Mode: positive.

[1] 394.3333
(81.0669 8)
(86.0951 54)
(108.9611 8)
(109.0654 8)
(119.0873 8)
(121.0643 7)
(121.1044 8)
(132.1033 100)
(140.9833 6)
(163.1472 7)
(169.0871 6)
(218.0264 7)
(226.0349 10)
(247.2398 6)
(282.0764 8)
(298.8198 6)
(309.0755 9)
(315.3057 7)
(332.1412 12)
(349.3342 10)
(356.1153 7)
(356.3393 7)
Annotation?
Probably FA 18:2 amide of leucine, C24H43NO3, as [M+H]+. Confidence 0.75. tR 413 s.
Assigned peaks: 109.0654 C7H9O+; 132.1033 C6H14NO2+; 169.0871 C9H13O3+; 315.3057 C23H39+ (loss of CH5NO3)

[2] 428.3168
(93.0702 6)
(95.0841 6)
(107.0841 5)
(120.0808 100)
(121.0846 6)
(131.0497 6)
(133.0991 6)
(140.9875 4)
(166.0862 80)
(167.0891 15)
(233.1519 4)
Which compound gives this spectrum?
C27H42NO3+; most likely C27H41NO3 as [M+H]+. No structure assigned. A better scan would help confirm this. Confidence 0.93. tR 410 s.
Assigned peaks: 93.0702 C7H9+; 120.0808 C8H10N+; 131.0497 C9H7O+; 166.0862 C9H12NO2+

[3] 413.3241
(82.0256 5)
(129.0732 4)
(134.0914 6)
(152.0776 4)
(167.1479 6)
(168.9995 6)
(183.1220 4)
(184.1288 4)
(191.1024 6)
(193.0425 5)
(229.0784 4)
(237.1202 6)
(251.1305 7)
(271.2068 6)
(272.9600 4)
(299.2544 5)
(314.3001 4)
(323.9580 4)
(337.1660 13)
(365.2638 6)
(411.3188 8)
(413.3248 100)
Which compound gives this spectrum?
Formula: undetermined. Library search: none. tR 416 s.

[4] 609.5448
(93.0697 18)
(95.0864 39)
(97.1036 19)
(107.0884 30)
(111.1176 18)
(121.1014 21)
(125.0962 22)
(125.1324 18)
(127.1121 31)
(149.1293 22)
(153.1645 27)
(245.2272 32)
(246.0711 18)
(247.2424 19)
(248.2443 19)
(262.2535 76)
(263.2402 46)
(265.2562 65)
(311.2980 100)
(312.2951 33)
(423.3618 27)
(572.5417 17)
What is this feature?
Tentative composition C38H73O5+. A better scan would help confirm this. Much of the strong signal is not assigned to this ion. tR 512 s.

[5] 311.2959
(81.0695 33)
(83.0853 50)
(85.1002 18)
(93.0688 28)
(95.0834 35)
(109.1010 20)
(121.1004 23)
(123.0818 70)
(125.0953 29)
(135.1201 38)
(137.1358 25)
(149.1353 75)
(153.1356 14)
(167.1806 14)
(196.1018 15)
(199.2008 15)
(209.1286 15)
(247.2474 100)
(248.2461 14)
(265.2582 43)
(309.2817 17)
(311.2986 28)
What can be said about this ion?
Ion formula C20H39O2+; adduct and structure open. Much of the strong signal is not assigned to this ion. tR 590 s.

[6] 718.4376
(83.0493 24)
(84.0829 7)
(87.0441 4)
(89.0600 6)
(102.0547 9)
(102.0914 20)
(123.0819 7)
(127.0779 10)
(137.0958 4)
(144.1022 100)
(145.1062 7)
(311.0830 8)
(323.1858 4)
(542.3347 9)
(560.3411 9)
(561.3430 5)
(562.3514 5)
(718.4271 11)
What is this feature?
C36H64NO13+; most likely C36H63NO13 as [M+H]+. No structure assigned. Confidence 0.79. tR 190 s.
Assigned peaks: 83.0493 C5H7O+; 87.0441 C4H7O2+; 89.0600 C4H9O2+; 102.0547 C4H8NO2+; 102.0914 C5H12NO+; 123.0819 C8H11O+; 144.1022 C7H14NO2+; 323.1858 C18H27O5+; 542.3347 C28H48NO9+ (loss of C8H16O4)

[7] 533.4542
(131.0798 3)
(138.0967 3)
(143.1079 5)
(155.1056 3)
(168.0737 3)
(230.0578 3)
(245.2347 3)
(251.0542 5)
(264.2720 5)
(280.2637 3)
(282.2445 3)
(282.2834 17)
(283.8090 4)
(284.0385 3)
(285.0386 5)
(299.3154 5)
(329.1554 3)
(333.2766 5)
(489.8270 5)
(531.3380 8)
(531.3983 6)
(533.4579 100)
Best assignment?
Tentative composition C29H61N2O6+. A better scan would help confirm this. tR 592 s.

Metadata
Sample origin: Homo sapiens
Mass spectrometer: maXis
Preparation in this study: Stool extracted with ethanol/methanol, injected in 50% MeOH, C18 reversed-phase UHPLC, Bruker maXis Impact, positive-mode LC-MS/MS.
Study design: Fecal metabolomics of infants sampled at two time points, with some infants classed by rotavirus vaccine response. The design allows comparison of time points and of responders versus non-responders.
Recent antibiotic use: <1 week
Extract: ethanol extraction
Material: stool
Title: CMI - UVA Fecal Metabolomics 10.11.2018
